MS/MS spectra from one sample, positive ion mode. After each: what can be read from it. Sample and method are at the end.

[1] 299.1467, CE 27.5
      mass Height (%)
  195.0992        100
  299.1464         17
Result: C13H24NaO6+; most likely C13H24O6 as [M+Na]+. No structure assigned. Confidence 0.77.
Peak formulas, by exact mass: 195.0992 C9H16NaO3+; 299.1464 C13H24NaO6+ (precursor)

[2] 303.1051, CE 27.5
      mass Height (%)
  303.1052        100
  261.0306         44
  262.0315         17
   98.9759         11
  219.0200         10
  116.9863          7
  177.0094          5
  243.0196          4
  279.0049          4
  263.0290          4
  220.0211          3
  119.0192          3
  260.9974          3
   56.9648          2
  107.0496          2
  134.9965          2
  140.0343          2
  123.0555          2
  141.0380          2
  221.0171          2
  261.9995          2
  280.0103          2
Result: Low-mass fragments fit 140.0343 C6H6NO3+, 123.0555 C6H7N2O+, 107.0496 C7H7O+. No confident formula. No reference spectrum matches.

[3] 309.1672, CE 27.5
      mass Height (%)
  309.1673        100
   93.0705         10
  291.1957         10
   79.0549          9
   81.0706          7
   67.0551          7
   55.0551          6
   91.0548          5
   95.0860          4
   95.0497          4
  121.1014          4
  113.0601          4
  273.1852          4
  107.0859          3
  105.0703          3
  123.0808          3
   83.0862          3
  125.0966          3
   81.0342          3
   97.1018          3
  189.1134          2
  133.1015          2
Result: Tentative composition C15H26NaO5+. This spectrum alone may not be enough to confirm it. Confidence 0.63.
Peak formulas, by exact mass: 55.0551 C4H7+; 67.0551 C5H7+; 79.0549 C6H7+; 81.0342 C5H5O+; 81.0706 C6H9+; 83.0862 C6H11+; 91.0548 C7H7+; 93.0705 C7H9+; 95.0497 C6H7O+; 95.0860 C7H11+; 97.1018 C7H13+; 105.0703 C8H9+; 107.0859 C8H11+; 113.0601 C6H9O2+; 121.1014 C9H13+; 123.0808 C8H11O+; 125.0966 C8H13O+; 133.1015 C10H13+; 189.1134 C9H17O4+; 309.1673 C15H26NaO5+ (precursor)

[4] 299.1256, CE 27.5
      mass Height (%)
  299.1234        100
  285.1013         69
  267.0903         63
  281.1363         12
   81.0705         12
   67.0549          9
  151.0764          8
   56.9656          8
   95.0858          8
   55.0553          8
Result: Low-mass fragments fit 95.0858 C7H11+, 81.0705 C6H9+. No confident formula. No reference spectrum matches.

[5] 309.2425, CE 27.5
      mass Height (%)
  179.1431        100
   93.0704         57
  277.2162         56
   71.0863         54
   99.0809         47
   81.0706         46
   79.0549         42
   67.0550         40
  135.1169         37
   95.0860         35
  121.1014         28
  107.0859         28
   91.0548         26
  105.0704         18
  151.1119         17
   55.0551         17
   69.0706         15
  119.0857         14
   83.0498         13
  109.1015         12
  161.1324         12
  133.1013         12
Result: A weak lead: FA 18:3;O methyl ester, C19H32O3, [M+H]+. Confidence 0.65.
Peak formulas, by exact mass: 55.0551 C4H7+; 67.0550 C5H7+; 69.0706 C5H9+; 71.0863 C5H11+; 79.0549 C6H7+; 81.0706 C6H9+; 83.0498 C5H7O+; 91.0548 C7H7+; 93.0704 C7H9+; 95.0860 C7H11+; 99.0809 C6H11O+; 105.0704 C8H9+; 107.0859 C8H11+; 109.1015 C8H13+; 119.0857 C9H11+; 121.1014 C9H13+; 133.1013 C10H13+; 135.1169 C10H15+; 151.1119 C10H15O+; 161.1324 C12H17+; 179.1431 C12H19O+; 277.2162 C18H29O2+ (CH4O lost)

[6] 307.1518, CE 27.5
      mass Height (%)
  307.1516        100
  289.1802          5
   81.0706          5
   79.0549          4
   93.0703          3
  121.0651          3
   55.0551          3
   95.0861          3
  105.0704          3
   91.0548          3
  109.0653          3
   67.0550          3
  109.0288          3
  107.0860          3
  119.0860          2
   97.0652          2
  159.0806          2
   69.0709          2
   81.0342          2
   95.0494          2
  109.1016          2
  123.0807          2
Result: C15H24NaO5+; most likely C15H24O5 as [M+Na]+. No structure assigned. Confidence 0.86.
Peak formulas, by exact mass: 55.0551 C4H7+; 67.0550 C5H7+; 69.0709 C5H9+; 79.0549 C6H7+; 81.0342 C5H5O+; 81.0706 C6H9+; 91.0548 C7H7+; 93.0703 C7H9+; 95.0494 C6H7O+; 95.0861 C7H11+; 97.0652 C6H9O+; 105.0704 C8H9+; 107.0860 C8H11+; 109.0288 C6H5O2+; 109.0653 C7H9O+; 109.1016 C8H13+; 119.0860 C9H11+; 121.0651 C8H9O+; 123.0807 C8H11O+; 159.0806 C11H11O+; 307.1516 C15H24NaO5+ (precursor)

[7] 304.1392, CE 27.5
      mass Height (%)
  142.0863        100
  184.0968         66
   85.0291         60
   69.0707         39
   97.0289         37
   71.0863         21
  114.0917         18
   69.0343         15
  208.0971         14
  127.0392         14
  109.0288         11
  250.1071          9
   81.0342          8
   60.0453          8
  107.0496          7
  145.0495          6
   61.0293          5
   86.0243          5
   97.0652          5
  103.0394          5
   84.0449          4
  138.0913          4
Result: C13H22NO7+; most likely C13H21NO7 as [M+H]+. No structure assigned. Confidence 0.81.
Peak formulas, by exact mass: 60.0453 C2H6NO+; 61.0293 C2H5O2+; 69.0343 C4H5O+; 69.0707 C5H9+; 71.0863 C5H11+; 81.0342 C5H5O+; 84.0449 C4H6NO+; 85.0291 C4H5O2+; 86.0243 C3H4NO2+; 97.0289 C5H5O2+; 97.0652 C6H9O+; 103.0394 C4H7O3+; 107.0496 C7H7O+; 109.0288 C6H5O2+; 114.0917 C6H12NO+; 127.0392 C6H7O3+; 142.0863 C7H12NO2+; 145.0495 C6H9O4+; 184.0968 C9H14NO3+; 208.0971 C11H14NO3+ (C2H8O4 lost); 250.1071 C13H16NO4+ (3 H2O lost)

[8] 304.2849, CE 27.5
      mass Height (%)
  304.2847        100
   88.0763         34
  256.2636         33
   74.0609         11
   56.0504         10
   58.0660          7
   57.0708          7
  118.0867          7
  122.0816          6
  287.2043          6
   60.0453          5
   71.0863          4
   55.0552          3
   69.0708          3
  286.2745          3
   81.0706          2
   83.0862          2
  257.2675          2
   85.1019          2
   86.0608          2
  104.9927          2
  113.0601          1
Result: Tentatively N,N-bis(2-hydroxyethyl)tridecan-1-amine oxide, CCCCCCCCCCCCC[N+]([O-])(CCO)CCO or a related isomer (C17H37NO3, [M+H]+). Likely class: Organonitrogen compounds. Confidence 0.54.
Possible structures for C17H37NO3 [M+H]+ (probability): 0.54 N,N-bis(2-hydroxyethyl)tridecan-1-amine oxide, CCCCCCCCCCCCC[N+]([O-])(CCO)CCO; 0.46 something else
Peak formulas, by exact mass: 55.0552 C4H7+; 56.0504 C3H6N+; 57.0708 C4H9+; 58.0660 C3H8N+; 60.0453 C2H6NO+; 69.0708 C5H9+; 71.0863 C5H11+; 74.0609 C3H8NO+; 81.0706 C6H9+; 83.0862 C6H11+; 85.1019 C6H13+; 86.0608 C4H8NO+; 88.0763 C4H10NO+; 113.0601 C6H9O2+; 118.0867 C5H12NO2+; 122.0816 C4H12NO3+; 256.2636 C16H34NO+ (CH4O2 lost); 286.2745 C17H36NO2+ (H2O lost); 304.2847 C17H38NO3+ (precursor)

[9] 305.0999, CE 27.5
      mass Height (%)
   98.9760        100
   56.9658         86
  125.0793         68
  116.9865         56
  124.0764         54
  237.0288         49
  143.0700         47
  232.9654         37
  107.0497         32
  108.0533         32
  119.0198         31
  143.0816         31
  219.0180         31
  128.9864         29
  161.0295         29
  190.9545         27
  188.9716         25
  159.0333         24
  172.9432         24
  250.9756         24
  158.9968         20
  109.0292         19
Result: Low-mass fragments fit 143.0816 C6H11N2O2+, 124.0764 C7H10NO+, 107.0497 C7H7O+. No confident formula. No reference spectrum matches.

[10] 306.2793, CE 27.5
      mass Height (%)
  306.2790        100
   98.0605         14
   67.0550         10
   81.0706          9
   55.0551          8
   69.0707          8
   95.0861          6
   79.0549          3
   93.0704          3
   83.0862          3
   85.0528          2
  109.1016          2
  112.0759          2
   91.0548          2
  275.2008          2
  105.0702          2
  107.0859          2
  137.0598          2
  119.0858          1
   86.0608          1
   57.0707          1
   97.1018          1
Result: C20H36NO+; most likely C20H35NO as [M+H]+. No structure assigned. Confidence 0.72.
Possible structures for C20H35NO [M+H]+ (probability): 0.49 2-[(8Z,11Z)-heptadeca-8,11-dienyl]-4,5-dihydro-1,3-oxazole, CCCCCC=CCC=CCCCCCCCC1=NCCO1; 0.51 something else
Peak formulas, by exact mass: 55.0551 C4H7+; 57.0707 C4H9+; 67.0550 C5H7+; 69.0707 C5H9+; 79.0549 C6H7+; 81.0706 C6H9+; 83.0862 C6H11+; 86.0608 C4H8NO+; 91.0548 C7H7+; 93.0704 C7H9+; 95.0861 C7H11+; 97.1018 C7H13+; 98.0605 C5H8NO+; 105.0702 C8H9+; 107.0859 C8H11+; 109.1016 C8H13+; 112.0759 C6H10NO+; 119.0858 C9H11+; 306.2790 C20H36NO+ (precursor)

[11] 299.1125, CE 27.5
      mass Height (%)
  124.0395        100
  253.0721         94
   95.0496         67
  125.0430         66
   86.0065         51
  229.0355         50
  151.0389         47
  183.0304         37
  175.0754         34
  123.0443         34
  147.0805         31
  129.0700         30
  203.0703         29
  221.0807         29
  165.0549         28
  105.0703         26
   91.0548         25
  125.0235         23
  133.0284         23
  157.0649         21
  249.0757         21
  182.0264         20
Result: Tentative composition C14H19O7+. Confidence 0.89.
Peak formulas, by exact mass: 91.0548 C7H7+; 95.0496 C6H7O+; 105.0703 C8H9+; 123.0443 C7H7O2+; 125.0235 C6H5O3+; 129.0700 C10H9+; 133.0284 C8H5O2+; 147.0805 C10H11O+; 151.0389 C8H7O3+; 157.0649 C11H9O+; 165.0549 C9H9O3+; 175.0754 C11H11O2+; 203.0703 C12H11O3+ (C2H8O4 lost); 221.0807 C12H13O4+ (C2H6O3 lost); 229.0355 C9H9O7+ (C5H10 lost); 249.0757 C13H13O5+ (CH6O2 lost); 253.0721 C12H13O6+ (C2H6O lost)

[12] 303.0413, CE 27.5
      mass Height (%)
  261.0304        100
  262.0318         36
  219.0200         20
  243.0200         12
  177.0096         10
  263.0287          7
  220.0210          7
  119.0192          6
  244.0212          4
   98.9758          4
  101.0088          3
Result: Neutral losses: C2H2O to 261.0304, C2H4O2 to 243.0200. No confident formula. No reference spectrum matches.

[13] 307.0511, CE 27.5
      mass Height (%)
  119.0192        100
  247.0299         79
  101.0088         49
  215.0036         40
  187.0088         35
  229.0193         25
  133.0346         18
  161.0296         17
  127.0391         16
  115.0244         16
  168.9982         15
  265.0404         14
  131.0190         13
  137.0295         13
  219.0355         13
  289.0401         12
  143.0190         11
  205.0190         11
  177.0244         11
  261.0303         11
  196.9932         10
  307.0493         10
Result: Neutral losses: H2O to 289.0401, C2H2O to 265.0404, C2H4O2 to 247.0299, C6H8O6 to 131.0190. No confident formula. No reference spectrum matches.

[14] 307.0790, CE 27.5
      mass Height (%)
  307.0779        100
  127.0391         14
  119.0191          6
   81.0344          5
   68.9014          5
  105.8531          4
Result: Tentative composition C13H16NaO7+. Confidence 0.51.
Possible structures for C13H16O7 [M+Na]+ (probability): 0.15 Helicid, O=Cc1ccc(OC2OC(CO)C(O)C(O)C2O)cc1; 0.03 Helicin, O=Cc1ccccc1OC1OC(CO)C(O)C(O)C1O; 0.82 something else
Peak formulas, by exact mass: 81.0344 C5H5O+; 127.0391 C6H7O3+; 307.0779 C13H16NaO7+ (precursor)

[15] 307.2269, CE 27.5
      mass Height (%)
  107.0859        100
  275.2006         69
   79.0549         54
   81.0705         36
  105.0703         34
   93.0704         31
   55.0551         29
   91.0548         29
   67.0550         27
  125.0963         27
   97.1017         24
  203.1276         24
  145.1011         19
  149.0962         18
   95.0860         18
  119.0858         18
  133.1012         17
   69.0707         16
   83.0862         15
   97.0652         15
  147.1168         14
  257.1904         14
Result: A weak lead: FA 18:4;O methyl ester, C19H30O3, [M+H]+. Confidence 0.51.
Peak formulas, by exact mass: 55.0551 C4H7+; 67.0550 C5H7+; 69.0707 C5H9+; 79.0549 C6H7+; 81.0705 C6H9+; 83.0862 C6H11+; 91.0548 C7H7+; 93.0704 C7H9+; 95.0860 C7H11+; 97.0652 C6H9O+; 97.1017 C7H13+; 105.0703 C8H9+; 107.0859 C8H11+; 119.0858 C9H11+; 125.0963 C8H13O+; 133.1012 C10H13+; 145.1011 C11H13+; 147.1168 C11H15+; 149.0962 C10H13O+; 257.1904 C18H25O+ (CH6O2 lost); 275.2006 C18H27O2+ (CH4O lost)

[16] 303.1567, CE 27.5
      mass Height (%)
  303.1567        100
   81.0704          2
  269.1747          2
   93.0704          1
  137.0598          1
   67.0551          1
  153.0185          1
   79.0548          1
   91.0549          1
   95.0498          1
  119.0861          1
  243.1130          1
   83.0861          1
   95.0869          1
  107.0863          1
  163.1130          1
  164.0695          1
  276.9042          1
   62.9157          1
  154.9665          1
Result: Tentative composition C16H24NaO4+. Confidence 0.86.
Peak formulas, by exact mass: 67.0551 C5H7+; 79.0548 C6H7+; 81.0704 C6H9+; 83.0861 C6H11+; 91.0549 C7H7+; 93.0704 C7H9+; 95.0498 C6H7O+; 107.0863 C8H11+; 119.0861 C9H11+; 137.0598 C8H9O2+; 153.0185 C7H5O4+; 163.1130 C11H15O+; 303.1567 C16H24NaO4+ (precursor)

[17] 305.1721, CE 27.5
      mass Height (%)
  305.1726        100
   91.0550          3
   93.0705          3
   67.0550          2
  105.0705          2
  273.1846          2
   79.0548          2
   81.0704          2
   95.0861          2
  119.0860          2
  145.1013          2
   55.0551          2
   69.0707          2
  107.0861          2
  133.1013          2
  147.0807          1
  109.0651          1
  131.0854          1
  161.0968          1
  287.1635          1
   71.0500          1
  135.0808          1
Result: C16H26NaO4+; most likely C16H26O4 as [M+Na]+. No structure assigned. Confidence 0.76.
Peak formulas, by exact mass: 55.0551 C4H7+; 67.0550 C5H7+; 69.0707 C5H9+; 71.0500 C4H7O+; 79.0548 C6H7+; 81.0704 C6H9+; 91.0550 C7H7+; 93.0705 C7H9+; 95.0861 C7H11+; 105.0705 C8H9+; 107.0861 C8H11+; 109.0651 C7H9O+; 119.0860 C9H11+; 131.0854 C10H11+; 133.1013 C10H13+; 135.0808 C9H11O+; 145.1013 C11H13+; 147.0807 C10H11O+; 161.0968 C11H13O+; 305.1726 C16H26NaO4+ (precursor)

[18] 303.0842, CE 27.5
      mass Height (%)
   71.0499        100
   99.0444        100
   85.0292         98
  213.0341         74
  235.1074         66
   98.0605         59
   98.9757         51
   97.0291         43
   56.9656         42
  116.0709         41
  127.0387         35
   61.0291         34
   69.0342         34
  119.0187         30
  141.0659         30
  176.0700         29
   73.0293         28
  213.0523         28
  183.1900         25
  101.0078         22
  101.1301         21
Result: Low-mass fragments fit 141.0659 C6H9N2O2+, 116.0709 C5H10NO2+, 99.0444 C5H7O2+, 98.0605 C5H8NO+. No confident formula. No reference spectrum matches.

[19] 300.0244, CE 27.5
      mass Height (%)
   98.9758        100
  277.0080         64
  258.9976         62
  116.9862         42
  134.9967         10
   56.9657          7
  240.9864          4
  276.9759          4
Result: Reads as calcium adduct ion (CaC6H14NO10+). Confidence 0.62.

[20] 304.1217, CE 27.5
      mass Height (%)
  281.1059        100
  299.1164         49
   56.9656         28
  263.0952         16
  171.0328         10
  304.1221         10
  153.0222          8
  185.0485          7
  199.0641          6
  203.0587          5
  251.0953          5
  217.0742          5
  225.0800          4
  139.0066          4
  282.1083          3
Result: Reads as calcium adduct ion (CaC15H22NO3+). Confidence 0.71.

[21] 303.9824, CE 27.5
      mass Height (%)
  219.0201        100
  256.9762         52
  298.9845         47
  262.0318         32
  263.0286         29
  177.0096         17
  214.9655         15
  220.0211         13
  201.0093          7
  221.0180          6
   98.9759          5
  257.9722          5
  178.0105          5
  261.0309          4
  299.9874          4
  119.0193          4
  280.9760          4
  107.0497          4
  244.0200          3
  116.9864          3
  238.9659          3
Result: Likely metal adduct ion. Confidence 0.52.

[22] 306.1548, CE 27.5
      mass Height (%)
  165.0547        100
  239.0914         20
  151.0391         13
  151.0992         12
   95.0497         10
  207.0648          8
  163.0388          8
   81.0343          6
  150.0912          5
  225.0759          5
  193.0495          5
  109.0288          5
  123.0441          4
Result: Tentative composition C13H24NO7+. Confidence 0.84.
Peak formulas, by exact mass: 81.0343 C5H5O+; 95.0497 C6H7O+; 109.0288 C6H5O2+; 150.0912 C9H12NO+; 151.0391 C8H7O3+; 151.0992 C9H13NO+•; 163.0388 C9H7O3+; 165.0547 C9H9O3+; 193.0495 C10H9O4+; 207.0648 C11H11O4+ (C2H13NO3 lost); 225.0759 C11H13O5+ (C2H11NO2 lost); 239.0914 C12H15O5+ (CH9NO2 lost)
